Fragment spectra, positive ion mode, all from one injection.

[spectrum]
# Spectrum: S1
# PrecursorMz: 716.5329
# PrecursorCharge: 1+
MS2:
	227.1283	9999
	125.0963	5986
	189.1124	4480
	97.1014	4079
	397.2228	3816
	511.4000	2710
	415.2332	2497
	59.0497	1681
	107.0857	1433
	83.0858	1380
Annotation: Best ion formula, uncertain: C39H74NO10+. Elutes at 6.1 min.

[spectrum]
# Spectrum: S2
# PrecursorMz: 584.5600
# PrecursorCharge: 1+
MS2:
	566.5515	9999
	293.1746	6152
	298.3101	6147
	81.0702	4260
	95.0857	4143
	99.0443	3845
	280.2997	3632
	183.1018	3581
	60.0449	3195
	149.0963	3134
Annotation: Precursor loses H2O to 566.5515. Likely the lipid Cer 36:0;O3 (C36H73NO4, [M+H]+). This scan alone may not settle the call. Elutes at 6.0 min.

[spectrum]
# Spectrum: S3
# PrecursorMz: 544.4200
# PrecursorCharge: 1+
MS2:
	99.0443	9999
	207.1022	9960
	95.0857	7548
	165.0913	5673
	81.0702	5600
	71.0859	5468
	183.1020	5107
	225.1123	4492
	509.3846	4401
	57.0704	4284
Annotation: Precursor loses H2O + NH3 to 509.3846. Likely formula C30H54O7 ([M+NH4]+, ion C30H58NO7+). Elutes at 6.0 min.

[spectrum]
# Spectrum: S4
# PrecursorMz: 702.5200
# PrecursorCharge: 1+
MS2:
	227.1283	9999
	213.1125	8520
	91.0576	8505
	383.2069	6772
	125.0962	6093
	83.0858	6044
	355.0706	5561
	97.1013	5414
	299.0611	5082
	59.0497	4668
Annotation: Best ion formula, uncertain: C38H72NO10+. Elutes at 6.0 min.

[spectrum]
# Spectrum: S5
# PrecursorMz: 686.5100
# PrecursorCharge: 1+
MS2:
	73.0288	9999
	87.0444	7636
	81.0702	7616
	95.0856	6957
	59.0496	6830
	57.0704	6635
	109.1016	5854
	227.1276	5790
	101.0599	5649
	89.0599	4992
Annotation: By mass alone: 109.1016 C8H13+, 101.0599 C5H9O2+, 95.0856 C7H11+, 87.0444 C4H7O2+, 81.0702 C6H9+, 73.0288 C3H5O2+, 59.0496 C3H7O+, 57.0704 C4H9+. Formula: undetermined. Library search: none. Elutes at 6.1 min.

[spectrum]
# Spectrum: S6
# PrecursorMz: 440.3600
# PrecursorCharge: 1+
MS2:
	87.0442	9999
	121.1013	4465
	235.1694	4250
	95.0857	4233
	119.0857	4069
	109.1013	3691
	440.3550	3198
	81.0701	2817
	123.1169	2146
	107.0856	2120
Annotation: By mass alone: 123.1169 C9H15+, 119.0857 C9H11+, 109.1013 C8H13+, 107.0856 C8H11+, 95.0857 C7H11+, 87.0442 C4H7O2+, 81.0701 C6H9+. Formula: undetermined. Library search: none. Elutes at 6.0 min.

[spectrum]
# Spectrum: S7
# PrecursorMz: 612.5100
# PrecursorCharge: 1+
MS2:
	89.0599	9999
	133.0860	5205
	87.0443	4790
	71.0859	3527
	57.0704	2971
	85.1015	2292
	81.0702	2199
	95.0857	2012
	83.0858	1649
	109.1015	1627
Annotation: By mass alone: 95.0857 C7H11+, 89.0599 C4H9O2+, 87.0443 C4H7O2+, 85.1015 C6H13+, 83.0858 C6H11+, 81.0702 C6H9+, 71.0859 C5H11+, 57.0704 C4H9+. Formula: undetermined. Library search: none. Elutes at 5.9 min.

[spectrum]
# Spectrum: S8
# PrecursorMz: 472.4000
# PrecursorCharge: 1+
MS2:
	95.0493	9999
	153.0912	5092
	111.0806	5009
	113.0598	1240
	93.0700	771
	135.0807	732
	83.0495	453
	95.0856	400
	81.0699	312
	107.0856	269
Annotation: Best ion formula, uncertain: C27H54NO5+. This scan alone may not settle the call. Elutes at 6.1 min.

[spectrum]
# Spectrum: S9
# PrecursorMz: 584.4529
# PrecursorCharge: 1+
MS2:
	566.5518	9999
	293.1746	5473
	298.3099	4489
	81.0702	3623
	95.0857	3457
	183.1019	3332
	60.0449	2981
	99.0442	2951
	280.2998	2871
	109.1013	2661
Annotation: Ion formula C33H62NO7+; adduct and structure open. This scan alone may not settle the call. Elutes at 6.0 min.

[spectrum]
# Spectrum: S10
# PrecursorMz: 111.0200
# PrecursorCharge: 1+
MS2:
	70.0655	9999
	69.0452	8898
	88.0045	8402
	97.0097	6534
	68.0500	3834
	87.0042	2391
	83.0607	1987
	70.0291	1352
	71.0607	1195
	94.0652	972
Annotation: Formula: undetermined. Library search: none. Elutes at 6.1 min.

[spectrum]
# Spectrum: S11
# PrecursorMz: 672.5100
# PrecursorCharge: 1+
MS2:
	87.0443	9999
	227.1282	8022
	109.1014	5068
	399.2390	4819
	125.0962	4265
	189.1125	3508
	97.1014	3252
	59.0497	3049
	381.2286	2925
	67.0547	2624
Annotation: By mass alone: 109.1014 C8H13+, 97.1014 C7H13+, 87.0443 C4H7O2+, 67.0547 C5H7+, 59.0497 C3H7O+. Formula: undetermined. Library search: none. Elutes at 6.1 min.

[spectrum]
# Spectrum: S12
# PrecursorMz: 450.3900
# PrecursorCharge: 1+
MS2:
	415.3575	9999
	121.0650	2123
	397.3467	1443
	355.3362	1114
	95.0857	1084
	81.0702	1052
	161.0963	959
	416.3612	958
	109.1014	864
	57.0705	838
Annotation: By mass alone: 121.0650 C8H9O+, 109.1014 C8H13+, 95.0857 C7H11+, 81.0702 C6H9+, 57.0705 C4H9+. Formula: undetermined. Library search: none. Elutes at 6.0 min.

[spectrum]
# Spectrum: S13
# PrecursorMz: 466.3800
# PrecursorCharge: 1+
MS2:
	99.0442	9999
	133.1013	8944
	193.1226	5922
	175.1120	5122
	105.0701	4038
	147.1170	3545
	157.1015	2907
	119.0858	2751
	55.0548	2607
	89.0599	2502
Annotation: By mass alone: 157.1015 C12H13+, 147.1170 C11H15+, 119.0858 C9H11+, 105.0701 C8H9+, 99.0442 C5H7O2+, 89.0599 C4H9O2+, 55.0548 C4H7+. Formula: undetermined. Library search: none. Elutes at 6.2 min.

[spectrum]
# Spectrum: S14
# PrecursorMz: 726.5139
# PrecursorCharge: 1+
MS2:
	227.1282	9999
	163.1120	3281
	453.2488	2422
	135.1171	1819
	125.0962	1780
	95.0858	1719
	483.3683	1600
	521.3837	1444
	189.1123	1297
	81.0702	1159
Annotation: Likely formula C40H68O10 ([M+NH4]+, ion C40H72NO10+). Elutes at 6.0 min.

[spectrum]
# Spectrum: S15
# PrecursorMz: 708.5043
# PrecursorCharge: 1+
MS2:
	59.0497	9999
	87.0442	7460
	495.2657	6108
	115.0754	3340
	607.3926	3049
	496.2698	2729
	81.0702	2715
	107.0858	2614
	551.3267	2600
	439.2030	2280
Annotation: Best ion formula, uncertain: C40H70NO9+. Another ion of the same compound would help confirm this. Elutes at 6.1 min.

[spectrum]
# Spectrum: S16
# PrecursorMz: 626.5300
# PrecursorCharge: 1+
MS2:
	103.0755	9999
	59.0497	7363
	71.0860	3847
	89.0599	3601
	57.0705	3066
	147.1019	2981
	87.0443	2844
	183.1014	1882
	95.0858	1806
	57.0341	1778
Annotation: By mass alone: 147.1019 C7H15O3+, 103.0755 C5H11O2+, 95.0858 C7H11+, 89.0599 C4H9O2+, 87.0443 C4H7O2+, 71.0860 C5H11+, 59.0497 C3H7O+, 57.0705 C4H9+. Formula: undetermined. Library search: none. Elutes at 6.1 min.

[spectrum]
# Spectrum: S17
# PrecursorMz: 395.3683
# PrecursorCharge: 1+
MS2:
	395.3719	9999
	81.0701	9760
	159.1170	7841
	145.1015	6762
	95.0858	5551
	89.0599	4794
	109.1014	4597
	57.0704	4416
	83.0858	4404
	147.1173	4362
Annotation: By mass alone: 159.1170 C12H15+, 145.1015 C11H13+, 109.1014 C8H13+, 95.0858 C7H11+, 89.0599 C4H9O2+, 83.0858 C6H11+, 81.0701 C6H9+, 57.0704 C4H9+. Formula: undetermined. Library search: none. Elutes at 6.2 min.

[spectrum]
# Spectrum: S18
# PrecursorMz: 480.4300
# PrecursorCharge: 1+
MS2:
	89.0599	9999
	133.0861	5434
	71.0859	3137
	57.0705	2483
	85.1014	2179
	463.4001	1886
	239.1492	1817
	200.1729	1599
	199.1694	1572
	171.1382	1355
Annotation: By mass alone: 171.1382 C10H19O2+, 89.0599 C4H9O2+, 85.1014 C6H13+, 71.0859 C5H11+, 57.0705 C4H9+. Formula: undetermined. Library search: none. Elutes at 6.0 min.

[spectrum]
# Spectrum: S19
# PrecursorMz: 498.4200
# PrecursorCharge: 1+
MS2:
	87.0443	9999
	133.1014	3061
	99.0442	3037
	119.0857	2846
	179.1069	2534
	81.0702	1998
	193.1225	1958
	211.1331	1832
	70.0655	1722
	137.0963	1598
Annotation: By mass alone: 137.0963 C9H13O+, 119.0857 C9H11+, 99.0442 C5H7O2+, 87.0443 C4H7O2+, 81.0702 C6H9+, 70.0655 C4H8N+. Formula: undetermined. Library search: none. Elutes at 6.1 min.

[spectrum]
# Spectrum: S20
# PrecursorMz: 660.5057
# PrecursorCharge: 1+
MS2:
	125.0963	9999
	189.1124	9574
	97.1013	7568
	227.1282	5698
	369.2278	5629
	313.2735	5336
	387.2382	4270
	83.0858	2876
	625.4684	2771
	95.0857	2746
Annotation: Precursor loses H2O + NH3 to 625.4684. Best ion formula, uncertain: C36H70NO9+. Elutes at 6.0 min.

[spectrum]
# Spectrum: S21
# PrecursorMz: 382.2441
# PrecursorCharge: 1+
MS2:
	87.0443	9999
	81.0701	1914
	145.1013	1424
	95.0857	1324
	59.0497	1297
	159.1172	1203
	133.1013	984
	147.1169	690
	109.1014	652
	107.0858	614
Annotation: Likely formula C17H32O8 ([M+NH4]+, ion C17H36NO8+). This scan alone may not settle the call. Elutes at 6.1 min.

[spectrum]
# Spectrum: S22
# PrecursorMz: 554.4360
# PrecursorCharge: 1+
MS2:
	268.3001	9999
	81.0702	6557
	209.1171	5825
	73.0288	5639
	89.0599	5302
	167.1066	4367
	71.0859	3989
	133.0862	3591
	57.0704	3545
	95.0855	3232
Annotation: By mass alone: 95.0855 C7H11+, 89.0599 C4H9O2+, 81.0702 C6H9+, 73.0288 C3H5O2+, 71.0859 C5H11+, 57.0704 C4H9+. Formula: undetermined. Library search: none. Elutes at 6.1 min.

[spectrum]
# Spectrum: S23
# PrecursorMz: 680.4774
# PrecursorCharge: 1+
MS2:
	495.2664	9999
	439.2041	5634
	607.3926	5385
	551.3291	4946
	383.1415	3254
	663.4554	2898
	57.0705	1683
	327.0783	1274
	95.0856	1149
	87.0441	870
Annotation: Likely Tris(2,4-di-tert-butylphenyl)phosphate, CC(C)(C)c1ccc(OP(=O)(Oc2ccc(C(C)(C)C)cc2C(C)(C)C)Oc2ccc(C(C)(C)C)cc2C(C)(C)C)c(C(C)(C)C)c1 (C42H63O4P, [M+NH4]+). Elutes at 6.0 min.
Possible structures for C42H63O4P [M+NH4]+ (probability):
- Tris(2,4-di-tert-butylphenyl)phosphate, CC(C)(C)c1ccc(OP(=O)(Oc2ccc(C(C)(C)C)cc2C(C)(C)C)Oc2ccc(C(C)(C)C)cc2C(C)(C)C)c(C(C)(C)C)c1 (0.83)
- not listed (0.17)

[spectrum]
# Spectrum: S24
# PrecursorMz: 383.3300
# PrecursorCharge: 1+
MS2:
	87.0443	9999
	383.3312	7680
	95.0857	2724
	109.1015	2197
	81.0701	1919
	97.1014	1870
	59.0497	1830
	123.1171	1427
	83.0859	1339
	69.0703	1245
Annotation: Best ion formula, uncertain: C27H43O+. Another ion of the same compound would help confirm this. Elutes at 6.0 min.

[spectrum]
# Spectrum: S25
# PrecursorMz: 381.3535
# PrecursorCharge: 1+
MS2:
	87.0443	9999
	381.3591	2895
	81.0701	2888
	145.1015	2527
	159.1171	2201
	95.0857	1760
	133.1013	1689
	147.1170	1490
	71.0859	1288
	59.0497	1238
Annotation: Best ion formula, uncertain: C28H45+. This scan alone may not settle the call. Elutes at 6.1 min.

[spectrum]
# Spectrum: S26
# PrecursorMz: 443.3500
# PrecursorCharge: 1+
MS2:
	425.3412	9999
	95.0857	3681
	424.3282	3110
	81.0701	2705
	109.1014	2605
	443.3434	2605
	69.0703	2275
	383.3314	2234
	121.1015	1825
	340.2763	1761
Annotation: Precursor loses H2O to 425.3412. By mass alone: 109.1014 C8H13+, 95.0857 C7H11+, 81.0701 C6H9+, 69.0703 C5H9+. Formula: undetermined. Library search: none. Elutes at 6.0 min.

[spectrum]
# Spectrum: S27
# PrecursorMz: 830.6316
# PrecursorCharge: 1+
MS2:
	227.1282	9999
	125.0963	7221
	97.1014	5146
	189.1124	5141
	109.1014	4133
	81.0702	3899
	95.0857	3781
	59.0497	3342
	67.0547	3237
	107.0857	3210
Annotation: Likely formula C46H84O11 ([M+NH4]+, ion C46H88NO11+). Elutes at 6.1 min.

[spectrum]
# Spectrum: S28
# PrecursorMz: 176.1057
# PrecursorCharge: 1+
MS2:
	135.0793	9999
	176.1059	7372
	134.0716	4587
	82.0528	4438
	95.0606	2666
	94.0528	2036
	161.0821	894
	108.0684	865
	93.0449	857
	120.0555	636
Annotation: By mass alone: 134.0716 C7H8N3+, 120.0555 C6H6N3+. Formula: undetermined. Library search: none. Elutes at 6.0 min.

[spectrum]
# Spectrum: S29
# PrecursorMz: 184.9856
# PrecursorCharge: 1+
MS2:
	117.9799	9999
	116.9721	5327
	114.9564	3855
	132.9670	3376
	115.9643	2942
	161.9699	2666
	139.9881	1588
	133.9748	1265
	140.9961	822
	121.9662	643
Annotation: Reads as inorganic or metal-containing ion. Elutes at 6.2 min.

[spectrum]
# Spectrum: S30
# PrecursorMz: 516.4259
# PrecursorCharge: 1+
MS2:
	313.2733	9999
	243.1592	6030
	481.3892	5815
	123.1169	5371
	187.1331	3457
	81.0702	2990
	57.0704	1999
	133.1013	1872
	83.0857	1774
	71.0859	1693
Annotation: Precursor loses H2O + NH3 to 481.3892. Best ion formula, uncertain: C29H58NO6+. Elutes at 6.0 min.

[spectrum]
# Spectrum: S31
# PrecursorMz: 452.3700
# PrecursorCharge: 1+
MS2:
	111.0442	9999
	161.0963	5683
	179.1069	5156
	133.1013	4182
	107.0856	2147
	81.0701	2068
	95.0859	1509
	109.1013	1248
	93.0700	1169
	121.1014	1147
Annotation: By mass alone: 111.0442 C6H7O2+, 109.1013 C8H13+, 107.0856 C8H11+, 95.0859 C7H11+, 93.0700 C7H9+, 81.0701 C6H9+. Formula: undetermined. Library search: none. Elutes at 6.1 min.

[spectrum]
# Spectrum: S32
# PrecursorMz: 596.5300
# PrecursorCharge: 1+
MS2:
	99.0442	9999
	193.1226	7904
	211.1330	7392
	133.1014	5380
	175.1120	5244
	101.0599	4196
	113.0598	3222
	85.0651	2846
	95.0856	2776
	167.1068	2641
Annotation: By mass alone: 113.0598 C6H9O2+, 101.0599 C5H9O2+, 99.0442 C5H7O2+, 95.0856 C7H11+, 85.0651 C5H9O+. Formula: undetermined. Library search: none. Elutes at 6.1 min.

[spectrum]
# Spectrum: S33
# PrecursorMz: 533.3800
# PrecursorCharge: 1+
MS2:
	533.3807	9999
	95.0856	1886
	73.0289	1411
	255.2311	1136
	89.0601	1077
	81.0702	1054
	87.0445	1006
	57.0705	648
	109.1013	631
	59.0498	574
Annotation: Likely formula C30H54O6 ([M+Na]+, ion C30H54NaO6+). Another ion of the same compound would help confirm this. Elutes at 6.1 min.

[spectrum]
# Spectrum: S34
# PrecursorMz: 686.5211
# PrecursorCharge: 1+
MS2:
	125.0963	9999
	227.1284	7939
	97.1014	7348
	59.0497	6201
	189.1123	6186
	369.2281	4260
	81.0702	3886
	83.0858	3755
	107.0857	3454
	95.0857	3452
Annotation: Best ion formula, uncertain: C38H72NO9+. Elutes at 6.0 min.

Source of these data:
Organism or sample type: Homo sapiens
MS platform: Q Exactive
Extract: ethanol-water (9:1)
Clinical group: healthy
Material: anal region
Method: C18 positive ESI, Q Exactive
Project: Amerindians UrbanizationGradient
Tags: feces, urine, skin, urban
